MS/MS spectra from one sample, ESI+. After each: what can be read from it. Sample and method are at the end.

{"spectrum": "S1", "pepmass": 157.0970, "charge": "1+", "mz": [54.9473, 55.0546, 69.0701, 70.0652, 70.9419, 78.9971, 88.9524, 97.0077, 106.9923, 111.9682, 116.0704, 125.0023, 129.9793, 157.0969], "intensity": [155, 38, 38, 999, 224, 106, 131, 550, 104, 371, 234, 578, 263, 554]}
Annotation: Best ion formula, uncertain: C7H13N2O2+. Some main peaks are unassigned, so the spectrum may be mixed. RT = 1.3 min Collision energy 40.

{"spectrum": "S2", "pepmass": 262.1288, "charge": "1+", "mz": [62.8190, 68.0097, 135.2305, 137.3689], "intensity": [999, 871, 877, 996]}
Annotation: The ion is C11H20NO6+. Another ion of the same compound would help confirm this. Some main peaks are unassigned, so the spectrum may be mixed. RT = 1.3 min Collision energy 40.

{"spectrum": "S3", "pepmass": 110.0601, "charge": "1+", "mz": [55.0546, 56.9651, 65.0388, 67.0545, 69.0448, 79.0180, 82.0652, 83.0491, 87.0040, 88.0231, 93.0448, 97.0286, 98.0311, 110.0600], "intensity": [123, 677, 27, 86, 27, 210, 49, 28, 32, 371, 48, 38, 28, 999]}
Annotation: Best ion formula, uncertain: C6H8NO+. The call may need more than this one scan. The spectrum may be mixed. RT = 1.4 min Collision energy 40.

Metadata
Organism or sample type: Canis lupus familiaris
MS platform: Thermo Q Exactive Orbitrap
This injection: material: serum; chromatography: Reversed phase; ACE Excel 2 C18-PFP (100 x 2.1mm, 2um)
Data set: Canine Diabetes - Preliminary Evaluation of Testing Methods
